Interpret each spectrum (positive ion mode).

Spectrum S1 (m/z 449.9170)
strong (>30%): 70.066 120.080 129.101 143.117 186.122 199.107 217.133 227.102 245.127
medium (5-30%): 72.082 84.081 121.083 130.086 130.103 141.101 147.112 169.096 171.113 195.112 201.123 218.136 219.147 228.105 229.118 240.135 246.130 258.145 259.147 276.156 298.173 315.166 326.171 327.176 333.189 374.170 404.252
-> By mass alone: 84.081 C5H10N+, 72.082 C4H10N+, 70.066 C4H8N+. Retention time: 206 s.

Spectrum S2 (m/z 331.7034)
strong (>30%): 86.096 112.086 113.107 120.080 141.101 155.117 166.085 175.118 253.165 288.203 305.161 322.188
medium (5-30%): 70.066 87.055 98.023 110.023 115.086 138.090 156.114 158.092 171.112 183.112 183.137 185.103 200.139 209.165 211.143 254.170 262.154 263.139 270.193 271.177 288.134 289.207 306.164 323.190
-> By mass alone: 115.086 C5H11N2O+, 113.107 C6H13N2+, 87.055 C3H7N2O+, 86.096 C5H12N+, 70.066 C4H8N+. Retention time: 207 s.

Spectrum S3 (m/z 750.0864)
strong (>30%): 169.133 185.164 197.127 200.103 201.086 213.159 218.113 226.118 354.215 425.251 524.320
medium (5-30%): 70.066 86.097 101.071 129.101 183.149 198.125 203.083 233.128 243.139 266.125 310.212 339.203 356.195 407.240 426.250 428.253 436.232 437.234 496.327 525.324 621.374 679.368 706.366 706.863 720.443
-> By mass alone: 101.071 C4H9N2O+, 86.097 C5H12N+, 70.066 C4H8N+. Retention time: 207 s.

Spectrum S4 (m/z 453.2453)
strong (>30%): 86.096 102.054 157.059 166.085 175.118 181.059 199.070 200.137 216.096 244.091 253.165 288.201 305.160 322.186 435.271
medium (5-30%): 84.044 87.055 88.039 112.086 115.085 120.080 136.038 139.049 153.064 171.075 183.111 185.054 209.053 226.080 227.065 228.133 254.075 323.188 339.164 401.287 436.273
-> By mass alone: 115.085 C5H11N2O+, 102.054 C4H8NO2+, 88.039 C3H6NO2+, 87.055 C3H7N2O+, 86.096 C5H12N+. Retention time: 211 s.

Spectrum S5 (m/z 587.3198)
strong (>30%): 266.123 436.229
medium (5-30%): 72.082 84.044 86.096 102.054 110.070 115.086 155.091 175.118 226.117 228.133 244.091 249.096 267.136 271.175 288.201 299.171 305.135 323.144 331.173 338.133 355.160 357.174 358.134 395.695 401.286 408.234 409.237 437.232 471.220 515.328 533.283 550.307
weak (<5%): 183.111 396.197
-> By mass alone: 115.086 C5H11N2O+, 102.054 C4H8NO2+, 86.096 C5H12N+, 84.044 C4H6NO+, 72.082 C4H10N+. Retention time: 212 s.

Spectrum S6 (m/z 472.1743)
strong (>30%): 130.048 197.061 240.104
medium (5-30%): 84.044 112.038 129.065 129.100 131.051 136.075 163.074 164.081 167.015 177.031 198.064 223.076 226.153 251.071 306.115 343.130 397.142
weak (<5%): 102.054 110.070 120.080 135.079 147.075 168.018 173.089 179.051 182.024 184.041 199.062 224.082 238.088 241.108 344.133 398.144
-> Tentatively CC(C)(C)c1cc(O)c(SCC(NC(=O)CCC(N)C(=O)O)C(=O)NCC(=O)O)cc1O or a related isomer (C20H29N3O8S, [M+H]+). Retention time: 212 s.
Peak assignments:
- m/z 397.142 C18H25N2O6S+
- m/z 343.130 C15H23N2O5S+
- m/z 226.153 C11H20N3O2+
- m/z 223.076 C12H15O2S+
- m/z 199.062 C6H15O5S+
- m/z 167.015 C8H7O2S+
- m/z 164.081 C8H10N3O+
- m/z 163.074 C10H11O2+
- m/z 136.075 C8H10NO+
- m/z 130.048 C5H8NO3+
- m/z 129.065 C5H9N2O2+
- m/z 112.038 C5H6NO2+
- m/z 84.044 C4H6NO+
Ranked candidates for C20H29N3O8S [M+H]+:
- CC(C)(C)c1cc(O)c(SCC(NC(=O)CCC(N)C(=O)O)C(=O)NCC(=O)O)cc1O, p=12%
- something else, p=88%

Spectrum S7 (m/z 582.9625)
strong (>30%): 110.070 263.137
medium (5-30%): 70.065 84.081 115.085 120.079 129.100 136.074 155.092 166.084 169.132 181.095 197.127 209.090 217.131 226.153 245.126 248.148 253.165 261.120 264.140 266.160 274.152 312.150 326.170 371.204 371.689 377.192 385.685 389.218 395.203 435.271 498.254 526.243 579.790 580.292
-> By mass alone: 115.085 C5H11N2O+, 84.081 C5H10N+, 70.065 C4H8N+. Retention time: 213 s.

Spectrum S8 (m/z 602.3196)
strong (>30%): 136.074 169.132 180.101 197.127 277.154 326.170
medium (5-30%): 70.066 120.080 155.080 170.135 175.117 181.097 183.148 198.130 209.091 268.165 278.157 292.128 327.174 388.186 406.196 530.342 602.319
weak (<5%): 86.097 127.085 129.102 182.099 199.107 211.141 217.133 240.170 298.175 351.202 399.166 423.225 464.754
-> Ion C30H44N5O8+, likely [M+H]+ of C30H43N5O8; structure open. This scan alone may not settle the call. Retention time: 218 s.
Peak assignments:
- m/z 602.319 C30H44N5O8+ precursor
- m/z 388.186 C20H26N3O5+
- m/z 209.091 C10H13N2O3+
- m/z 199.107 C9H15N2O3+
- m/z 197.127 C10H17N2O2+
- m/z 183.148 C10H19N2O+
- m/z 181.097 C9H13N2O2+
- m/z 180.101 C10H14NO2+
- m/z 175.117 C6H15N4O2+
- m/z 169.132 C9H17N2O+
- m/z 155.080 C7H11N2O2+
- m/z 136.074 C8H10NO+
- m/z 127.085 C6H11N2O+
- m/z 70.066 C4H8N+
Ranked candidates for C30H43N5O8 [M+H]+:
- COC(=O)C(Cc1ccccc1)NC(=O)C1CCCN1C(=O)C(CCC(=O)O)NC(=O)C(NC(=O)C1CCCN1)C(C)C (in silico), p=16%
- something else, p=84%

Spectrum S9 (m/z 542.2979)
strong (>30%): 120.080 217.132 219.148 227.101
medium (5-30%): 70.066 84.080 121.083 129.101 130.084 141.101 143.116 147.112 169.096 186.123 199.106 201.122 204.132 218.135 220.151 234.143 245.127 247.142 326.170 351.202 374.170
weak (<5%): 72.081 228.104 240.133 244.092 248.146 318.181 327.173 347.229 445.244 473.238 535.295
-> By mass alone: 84.080 C5H10N+, 70.066 C4H8N+. Retention time: 222 s.

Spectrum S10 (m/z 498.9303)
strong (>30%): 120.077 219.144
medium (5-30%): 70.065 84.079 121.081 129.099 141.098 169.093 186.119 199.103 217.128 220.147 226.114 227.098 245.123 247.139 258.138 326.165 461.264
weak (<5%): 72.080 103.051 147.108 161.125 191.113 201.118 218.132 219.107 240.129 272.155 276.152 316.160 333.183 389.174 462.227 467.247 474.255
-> By mass alone: 84.079 C5H10N+, 70.065 C4H8N+. Retention time: 226 s.

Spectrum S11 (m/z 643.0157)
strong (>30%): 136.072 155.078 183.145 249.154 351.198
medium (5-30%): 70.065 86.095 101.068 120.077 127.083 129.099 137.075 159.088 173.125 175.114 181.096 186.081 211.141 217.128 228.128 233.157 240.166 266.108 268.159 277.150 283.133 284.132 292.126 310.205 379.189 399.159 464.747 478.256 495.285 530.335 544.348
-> By mass alone: 101.068 C4H9N2O+, 86.095 C5H12N+, 70.065 C4H8N+. Retention time: 227 s.

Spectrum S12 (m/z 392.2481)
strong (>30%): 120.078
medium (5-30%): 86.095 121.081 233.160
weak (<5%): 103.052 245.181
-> Ion C21H34N3O4+, likely [M+H]+ of C21H33N3O4; structure open. This scan alone may not settle the call. Retention time: 228 s.
Peak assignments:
- m/z 245.181 C12H25N2O3+
- m/z 86.095 C5H12N+
Ranked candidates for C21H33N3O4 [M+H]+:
- Phe-Ile-Ile, CCC(C)C(NC(=O)C(NC(=O)C(N)Cc1ccccc1)C(C)CC)C(=O)O, p=6%
- Phe-Leu-Ile, CCC(C)C(NC(=O)C(CC(C)C)NC(=O)C(N)Cc1ccccc1)C(=O)O, p=4%
- Ile-Phe-Ile, CCC(C)C(N)C(=O)NC(Cc1ccccc1)C(=O)NC(C(=O)O)C(C)CC, p=3%
- something else, p=87%

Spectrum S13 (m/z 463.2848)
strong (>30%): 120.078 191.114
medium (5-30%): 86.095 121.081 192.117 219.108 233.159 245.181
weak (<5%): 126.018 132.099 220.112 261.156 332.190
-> Ion C24H39N4O5+, likely [M+H]+ of C24H38N4O5; structure open. This scan alone may not settle the call. Retention time: 236 s.
Peak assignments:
- m/z 245.181 C12H25N2O3+
- m/z 233.159 C9H21N4O3+
- m/z 219.108 C7H15N4O4+
- m/z 86.095 C5H12N+
Ranked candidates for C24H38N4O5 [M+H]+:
- CC(C)CC(NC(=O)C(CC(C)C)NC(=O)C(Cc1ccccc1)NC(=O)C(C)N)C(=O)O (in silico), p=7%
- CCC(C)C(NC(=O)C(CC(C)C)NC(=O)C(Cc1ccccc1)NC(=O)C(C)N)C(=O)O (in silico), p=3%
- something else, p=90%

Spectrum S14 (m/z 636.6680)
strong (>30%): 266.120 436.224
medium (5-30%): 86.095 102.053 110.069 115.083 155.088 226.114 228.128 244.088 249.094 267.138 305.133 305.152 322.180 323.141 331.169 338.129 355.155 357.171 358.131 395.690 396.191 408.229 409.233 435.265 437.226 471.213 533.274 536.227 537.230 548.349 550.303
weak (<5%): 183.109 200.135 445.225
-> By mass alone: 102.053 C4H8NO2+, 86.095 C5H12N+. Retention time: 237 s.

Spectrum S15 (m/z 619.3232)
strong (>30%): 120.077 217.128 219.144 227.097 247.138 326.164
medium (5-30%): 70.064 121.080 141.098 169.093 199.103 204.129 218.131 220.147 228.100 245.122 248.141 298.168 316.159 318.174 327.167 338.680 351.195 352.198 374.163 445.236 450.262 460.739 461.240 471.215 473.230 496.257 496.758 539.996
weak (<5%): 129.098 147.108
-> Best ion formula, uncertain: C33H43N6O6+. Retention time: 241 s.
Peak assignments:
- m/z 496.257 C31H34N3O3+
- m/z 374.163 C19H24N3O5+
- m/z 326.164 C22H20N3+
- m/z 318.174 C12H24N5O5+
- m/z 316.159 C12H22N5O5+
- m/z 298.168 C9H24N5O6+
- m/z 247.138 C9H19N4O4+
- m/z 245.122 C9H17N4O4+
- m/z 227.097 C5H15N4O6+
- m/z 219.144 C8H19N4O3+
- m/z 217.128 C8H17N4O3+
- m/z 199.103 C4H15N4O5+
- m/z 70.064 C4H8N+

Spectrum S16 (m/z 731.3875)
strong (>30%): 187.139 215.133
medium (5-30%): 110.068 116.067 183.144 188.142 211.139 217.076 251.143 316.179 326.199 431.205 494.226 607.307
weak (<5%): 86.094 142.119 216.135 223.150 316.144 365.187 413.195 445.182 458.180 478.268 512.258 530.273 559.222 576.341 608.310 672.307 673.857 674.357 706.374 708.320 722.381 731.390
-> No confident match or formula. Retention time: 244 s.

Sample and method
Organism or sample type: Mus musculus
Acquired on: impact
Preparation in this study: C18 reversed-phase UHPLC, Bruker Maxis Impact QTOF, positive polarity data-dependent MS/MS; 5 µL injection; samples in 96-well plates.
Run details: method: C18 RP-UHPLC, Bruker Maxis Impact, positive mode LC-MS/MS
Keywords: GNPS, Metabolomics, mus musculus
